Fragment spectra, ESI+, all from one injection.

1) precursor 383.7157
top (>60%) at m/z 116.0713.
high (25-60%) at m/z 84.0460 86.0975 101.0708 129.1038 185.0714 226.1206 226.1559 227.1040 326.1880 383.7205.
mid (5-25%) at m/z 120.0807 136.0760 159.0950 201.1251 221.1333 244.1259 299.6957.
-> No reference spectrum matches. Formula: undetermined. Fragments with one fitting formula: 136.0760 C8H10NO+, 120.0807 C8H10N+, 116.0713 C5H10NO2+, 101.0708 C4H9N2O+. tR 2.9 min.

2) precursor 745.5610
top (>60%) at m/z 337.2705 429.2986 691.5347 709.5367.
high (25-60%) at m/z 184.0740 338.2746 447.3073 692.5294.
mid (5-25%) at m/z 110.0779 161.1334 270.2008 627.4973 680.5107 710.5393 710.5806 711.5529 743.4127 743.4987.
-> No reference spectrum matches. Formula: undetermined. Fragments with one fitting formula: 161.1334 C12H17+. tR 10.8 min.

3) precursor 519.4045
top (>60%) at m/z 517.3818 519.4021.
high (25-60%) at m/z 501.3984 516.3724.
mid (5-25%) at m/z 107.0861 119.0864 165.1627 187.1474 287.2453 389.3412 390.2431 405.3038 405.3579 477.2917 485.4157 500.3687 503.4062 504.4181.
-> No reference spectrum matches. Formula: undetermined. Fragments with one fitting formula: 119.0864 C9H11+, 107.0861 C8H11+. tR 11.4 min.

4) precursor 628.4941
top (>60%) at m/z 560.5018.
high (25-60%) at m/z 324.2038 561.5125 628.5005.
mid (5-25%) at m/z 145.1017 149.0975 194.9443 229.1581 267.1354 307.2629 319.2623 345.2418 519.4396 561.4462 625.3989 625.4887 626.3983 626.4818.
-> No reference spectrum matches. Formula: undetermined. Fragments with one fitting formula: 145.1017 C11H13+. tR 13.9 min.

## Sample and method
Sample origin: Mus musculus
MS platform: maXis
Material: feces
Genotype: wild type
Health: NASH, obesity, HCC
Time: 11 months
Treatment: high-fat diet
Extract: ethanol-water (9:1)
Strain: C57Bl/6
Antibiotics: none
Method: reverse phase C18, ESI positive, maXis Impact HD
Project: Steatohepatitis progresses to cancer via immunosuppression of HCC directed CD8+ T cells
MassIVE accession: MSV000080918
